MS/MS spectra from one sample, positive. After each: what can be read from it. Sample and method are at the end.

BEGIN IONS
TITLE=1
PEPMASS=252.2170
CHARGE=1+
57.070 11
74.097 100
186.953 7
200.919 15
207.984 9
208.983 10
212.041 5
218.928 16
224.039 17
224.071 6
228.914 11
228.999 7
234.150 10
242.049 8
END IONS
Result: Small ions: 74.097 C4H12N+. Formula: undetermined. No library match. RT 2.2 min.

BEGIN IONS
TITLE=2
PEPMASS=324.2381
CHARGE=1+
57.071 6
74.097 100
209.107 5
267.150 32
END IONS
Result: Small ions: 74.097 C4H12N+, 57.071 C4H9+. Formula: undetermined. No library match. RT 2.1 min.

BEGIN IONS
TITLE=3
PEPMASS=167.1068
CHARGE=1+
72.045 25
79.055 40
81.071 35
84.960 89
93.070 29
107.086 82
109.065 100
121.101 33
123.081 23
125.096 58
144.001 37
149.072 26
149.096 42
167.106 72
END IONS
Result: Losses from the precursor: H2O to 149.096, C2H2O to 125.096, CH2O2 to 121.101, C2H4O2 to 107.086. Small ions: 149.096 C10H13O+, 125.096 C8H13O+, 123.081 C8H11O+, 121.101 C9H13+, 109.065 C7H9O+, 107.086 C8H11+, 93.070 C7H9+, 81.071 C6H9+, 79.055 C6H7+. Formula: undetermined. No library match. RT 2.0 min.

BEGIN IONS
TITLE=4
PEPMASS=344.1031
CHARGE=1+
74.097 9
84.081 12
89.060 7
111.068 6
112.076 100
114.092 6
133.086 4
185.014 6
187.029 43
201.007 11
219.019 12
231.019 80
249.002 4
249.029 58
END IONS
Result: Small ions: 114.092 C6H12NO+, 112.076 C6H10NO+, 89.060 C4H9O2+, 84.081 C5H10N+, 74.097 C4H12N+. Formula: undetermined. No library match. RT 2.4 min.

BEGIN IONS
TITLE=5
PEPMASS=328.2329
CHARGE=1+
89.060 100 C4H9O2+
133.086 55 C6H13O3+
177.112 15 C8H17O4+
239.149 3
283.175 23
END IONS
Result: Tentatively CCOCCOCCOCCOCCOCCOCCO (C14H30O7, [M+NH4]+). RT 2.2 min.
Structure candidates for C14H30O7 [M+NH4]+, most likely first: CCOCCOCCOCCOCCOCCOCCO (63%); none of these (37%)

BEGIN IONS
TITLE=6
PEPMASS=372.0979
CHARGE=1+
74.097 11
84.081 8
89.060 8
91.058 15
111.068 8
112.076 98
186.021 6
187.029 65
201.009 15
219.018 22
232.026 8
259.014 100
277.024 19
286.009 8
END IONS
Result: Small ions: 112.076 C6H10NO+, 89.060 C4H9O2+, 84.081 C5H10N+, 74.097 C4H12N+. Formula: undetermined. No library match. RT 2.4 min.

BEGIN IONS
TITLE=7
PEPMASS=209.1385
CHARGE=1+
57.071 4 C4H9+
59.050 100 C3H7O+
89.060 38 C4H9O2+
103.076 59 C5H11O2+ from *CCOCCOC
107.086 4 C8H11+
109.065 3
116.967 3
121.086 3
133.086 8 C6H13O3+
149.096 4
191.125 11
203.939 9
END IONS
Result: Likely COCCOCCOCCOCCO (C9H20O5, [M+H]+). Likely class: Organooxygen compounds. RT 2.1 min.
Structure candidates for C9H20O5 [M+H]+, most likely first: COCCOCCOCCOCCO (81%); none of these (19%)

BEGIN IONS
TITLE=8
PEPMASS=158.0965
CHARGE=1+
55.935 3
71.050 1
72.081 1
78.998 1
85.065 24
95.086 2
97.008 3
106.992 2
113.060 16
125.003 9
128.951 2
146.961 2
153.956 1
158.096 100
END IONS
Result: Formula: undetermined. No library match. RT 2.2 min.

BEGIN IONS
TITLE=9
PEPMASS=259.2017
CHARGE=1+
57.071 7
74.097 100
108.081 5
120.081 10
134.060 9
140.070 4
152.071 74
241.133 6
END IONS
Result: Ranked ion formulas (unconfirmed): C13H27N2O3+ (score 0.58, explains 50%). If right, neutral C13H26N2O3, [M+H]+. Under C13H27N2O3+: assigned ions: 134.060 C8H8NO+, 120.081 C8H10N+, 108.081 C7H10N+, 74.097 C4H12N+, 57.071 C4H9+. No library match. RT 2.0 min.

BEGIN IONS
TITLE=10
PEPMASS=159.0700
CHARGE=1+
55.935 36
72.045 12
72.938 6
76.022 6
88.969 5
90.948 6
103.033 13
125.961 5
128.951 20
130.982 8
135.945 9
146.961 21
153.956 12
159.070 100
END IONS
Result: Formula: undetermined. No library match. RT 2.3 min.

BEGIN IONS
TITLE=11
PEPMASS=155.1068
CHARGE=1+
67.055 15 C5H7+
71.050 6 C4H7O+
72.938 19
90.948 8
95.086 40 C7H11+
97.065 27 C6H9O+
99.044 14 C5H7O2+
109.102 45 C8H13+
113.964 22
114.092 100
131.974 14
131.983 8
137.096 23 C9H13O+
155.107 15 C9H15O2+ precursor
END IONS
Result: Likely formula C9H14O2 ([M+H]+, ion C9H15O2+). RT 2.4 min.
Structure candidates for C9H14O2 [M+H]+, most likely first: 5-pent-1-enyloxolan-2-one, CCCC=CC1CCC(=O)O1 (14%); none of these (86%)

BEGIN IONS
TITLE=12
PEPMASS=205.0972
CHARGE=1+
91.055 8 C7H7+
114.043 7
120.081 100 C8H10N+
131.050 9 C9H7O+
132.081 19 C9H10N+
148.076 6 C9H10NO+
149.023 4
160.075 5 C10H10NO+
177.103 10 C10H13N2O+
188.070 3
205.098 18 C11H13N2O2+ precursor
END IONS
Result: [M+H]+ of C11H12N2O2; a weak lead is O=C1CNC(=O)C(Cc2ccccc2)N1 or something close to it. RT 2.3 min.
Structure candidates for C11H12N2O2 [M+H]+, most likely first: O=C1CNC(=O)C(Cc2ccccc2)N1 (58%); none of these (42%)

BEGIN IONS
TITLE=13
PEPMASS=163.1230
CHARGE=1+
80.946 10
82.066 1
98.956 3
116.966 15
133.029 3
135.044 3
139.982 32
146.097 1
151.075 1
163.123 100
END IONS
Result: Tentative composition C10H15N2+. This spectrum alone may not be enough to confirm it. RT 2.4 min.

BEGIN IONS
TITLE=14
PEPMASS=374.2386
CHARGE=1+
57.034 25 C3H5O+
59.050 6 C3H7O+
87.045 6 C4H7O2+
89.060 100 C4H9O2+
101.060 48 C5H9O2+
107.071 5 C4H11O3+
133.086 45 C6H13O3+
145.086 27 C7H13O3+
151.097 8 C6H15O4+
163.097 5 C7H15O4+
177.112 5 C8H17O4+
195.122 4 C8H19O5+
207.123 5
357.212 7 C15H33O9+
END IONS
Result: [M+NH4]+ of C15H32O9; a weak lead is 1,3-bis[2-[2-(2-hydroxyethoxy)ethoxy]ethoxy]propan-2-ol, OCCOCCOCCOCC(O)COCCOCCOCCO or something close to it. Likely class: Glycerolipids. RT 2.3 min.
Structure candidates for C15H32O9 [M+NH4]+, most likely first: 1,3-bis[2-[2-(2-hydroxyethoxy)ethoxy]ethoxy]propan-2-ol, OCCOCCOCCOCC(O)COCCOCCOCCO (32%); OCCOCCOCC(COCCOCCO)OCCOCCO (7%); OCCOCCOCCOCCOCCOCCOCC(O)CO (4%); none of these (57%)

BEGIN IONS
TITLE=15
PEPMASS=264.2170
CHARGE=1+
57.071 8 C4H9+
74.097 100 C4H12N+
87.045 17 C4H7O2+
88.048 8
217.752 12
241.036 4
246.149 4
END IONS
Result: Tentative composition C13H30NO4+. RT 2.4 min.

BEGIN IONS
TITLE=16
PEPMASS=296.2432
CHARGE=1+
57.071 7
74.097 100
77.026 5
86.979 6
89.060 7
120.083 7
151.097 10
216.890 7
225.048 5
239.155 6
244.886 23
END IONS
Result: Small ions: 151.097 C6H15O4+, 89.060 C4H9O2+, 74.097 C4H12N+. Formula: undetermined. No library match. RT 2.2 min.

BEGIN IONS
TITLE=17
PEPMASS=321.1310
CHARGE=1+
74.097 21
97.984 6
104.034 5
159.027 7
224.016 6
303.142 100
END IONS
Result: Ion formula C12H26KO7+; adduct and structure open. Another ion of the same compound would help confirm this. Much of the strong signal is not assigned to this ion. RT 2.2 min.

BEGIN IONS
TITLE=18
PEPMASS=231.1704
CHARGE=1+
62.061 30 C2H8NO+
79.055 5 C6H7+
97.102 5 C7H13+
107.086 11 C8H11+
124.113 10 C8H14N+
125.096 7 C8H13O+
129.996 6
135.081 7 C9H11O+
170.117 27 C9H16NO2+
196.133 81 C11H18NO2+
213.102 12
213.160 12 C11H21N2O2+
214.144 100 C11H20NO3+
231.172 8 C11H23N2O3+ precursor
END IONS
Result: Tentatively N'-(2-hydroxyethyl)nonanediamide, NC(=O)CCCCCCCC(=O)NCCO (C11H22N2O3, [M+H]+). RT 2.3 min.
Structure candidates for C11H22N2O3 [M+H]+, most likely first: N'-(2-hydroxyethyl)nonanediamide, NC(=O)CCCCCCCC(=O)NCCO (51%); none of these (49%)

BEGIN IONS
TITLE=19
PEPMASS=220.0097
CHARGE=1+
124.022 9 C6H6NS+
125.030 36 C6H7NS+•
139.045 12 C7H9NS+•
140.053 100 C7H10NS+
220.010 4 C7H10NO3S2+ precursor
END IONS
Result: Tentative composition C7H10NO3S2+. RT 2.1 min.

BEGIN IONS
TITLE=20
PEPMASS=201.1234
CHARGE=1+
70.029 20 C3H4NO+
84.960 7
114.055 100 C5H8NO2+
190.985 4
201.124 11 C9H17N2O3+ precursor
END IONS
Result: Tentatively dimorpholin-4-ylmethanone, O=C(N1CCOCC1)N1CCOCC1 (C9H16N2O3, [M+H]+). RT 2.1 min.
Structure candidates for C9H16N2O3 [M+H]+, most likely first: dimorpholin-4-ylmethanone, O=C(N1CCOCC1)N1CCOCC1 (62%); none of these (38%)

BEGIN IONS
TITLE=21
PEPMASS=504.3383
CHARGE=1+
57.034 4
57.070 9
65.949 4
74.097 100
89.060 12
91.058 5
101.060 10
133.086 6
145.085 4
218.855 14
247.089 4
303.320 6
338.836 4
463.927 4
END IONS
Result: Small ions: 133.086 C6H13O3+, 101.060 C5H9O2+, 89.060 C4H9O2+, 74.097 C4H12N+, 57.070 C4H9+. Formula: undetermined. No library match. RT 2.4 min.

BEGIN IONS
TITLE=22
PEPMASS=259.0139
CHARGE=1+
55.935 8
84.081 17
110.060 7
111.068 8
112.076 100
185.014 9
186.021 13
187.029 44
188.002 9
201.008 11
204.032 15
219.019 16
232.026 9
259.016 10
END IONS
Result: Likely iron adduct ion: FeC9H12N2O2Na+. RT 2.4 min.

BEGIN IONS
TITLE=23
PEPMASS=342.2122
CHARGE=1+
57.071 7 C4H9+
74.097 100
87.045 17 C4H7O2+
89.060 21 C4H9O2+
103.039 29 C4H7O3+
106.066 16
122.072 18
131.070 9 C6H11O3+
133.086 12 C6H13O3+
175.097 8 C8H15O4+
209.140 7 C9H21O5+
221.801 5
237.134 23 C10H21O6+
249.134 10 C11H21O6+
END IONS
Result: Tentative composition C14H32NO8+. RT 2.2 min.

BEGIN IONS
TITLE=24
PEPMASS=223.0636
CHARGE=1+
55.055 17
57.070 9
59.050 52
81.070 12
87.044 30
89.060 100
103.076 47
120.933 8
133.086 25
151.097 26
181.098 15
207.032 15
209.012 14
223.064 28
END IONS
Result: Small ions: 133.086 C6H13O3+, 103.076 C5H11O2+, 89.060 C4H9O2+, 87.044 C4H7O2+, 81.070 C6H9+, 59.050 C3H7O+, 57.070 C4H9+, 55.055 C4H7+. Formula: undetermined. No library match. RT 2.2 min.

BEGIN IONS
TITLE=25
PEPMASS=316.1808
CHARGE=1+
74.097 9 C4H12N+
87.045 8
106.065 15 C7H8N+
195.092 28 C13H11N2+
198.115 31 C13H14N2+•
208.100 14 C14H12N2+•
210.115 94 C14H14N2+•
211.124 11 C14H15N2+
223.123 20 C15H15N2+
224.118 22
225.126 34 C14H15N3+•
300.150 82 C20H18N3+
301.157 100
316.181 46 C21H22N3+ precursor
END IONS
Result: Tentative composition C21H22N3+. RT 2.3 min.
Structure candidates for C21H21N3 [M+H]+, most likely first: CC1=CC(=C(c2ccc(N)cc2)c2ccc(N)c(C)c2)C=CC1=N (27%); CN=C1C=CC(=C(c2ccc(N)cc2)c2ccc(NC)cc2)C=C1 (4%); none of these (69%)

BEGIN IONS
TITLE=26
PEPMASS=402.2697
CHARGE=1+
57.034 11 C3H5O+
59.050 4 C3H7O+
87.045 6 C4H7O2+
89.060 100 C4H9O2+
101.060 26 C5H9O2+
107.071 4
133.086 74 C6H13O3+
145.086 15 C7H13O3+
151.097 6 C6H15O4+
163.097 3
177.112 11 C8H17O4+
189.112 5 C9H17O4+
195.123 8 C8H19O5+
357.211 10
END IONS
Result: Likely formula C17H36O9 ([M+NH4]+, ion C17H40NO9+). RT 2.3 min.

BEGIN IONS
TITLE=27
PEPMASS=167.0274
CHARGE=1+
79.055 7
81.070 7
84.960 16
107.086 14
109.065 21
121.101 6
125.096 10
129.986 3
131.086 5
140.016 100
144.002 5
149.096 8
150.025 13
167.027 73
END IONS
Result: Losses from the precursor: HCN to 140.016. Ranked ion formulas (unconfirmed): C7H7N2OS+ (score 0.71, explains 31%). If right, neutral C7H6N2OS, [M+H]+. Under C7H7N2OS+: assigned ions: 140.016 C6H6NOS+, 79.055 C6H7+. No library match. RT 2.2 min.

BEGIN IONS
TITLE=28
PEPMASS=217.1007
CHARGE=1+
69.070 17 C5H9+
72.045 5 C3H6NO+
88.022 100 C3H6NS+
112.076 14 C6H10NO+
120.081 3
128.053 56 C6H10NS+
132.012 25 C4H6NO2S+
172.043 27 C7H10NO2S+
193.947 3
217.101 28 C9H17N2O2S+ precursor
END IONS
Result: Likely formula C9H16N2O2S ([M+H]+, ion C9H17N2O2S+). RT 2.0 min.

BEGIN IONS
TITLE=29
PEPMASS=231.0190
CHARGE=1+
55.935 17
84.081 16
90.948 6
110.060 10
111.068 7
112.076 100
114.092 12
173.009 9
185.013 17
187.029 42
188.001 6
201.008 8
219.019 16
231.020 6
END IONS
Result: Likely iron adduct ion: FeC7H13NO4+. RT 2.4 min.

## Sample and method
Mass spectrometer: Q Exactive HF
Preparation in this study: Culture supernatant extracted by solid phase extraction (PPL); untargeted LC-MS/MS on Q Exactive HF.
Material: culture supernatant
Extract: solid phase extraction (PPL)
Title: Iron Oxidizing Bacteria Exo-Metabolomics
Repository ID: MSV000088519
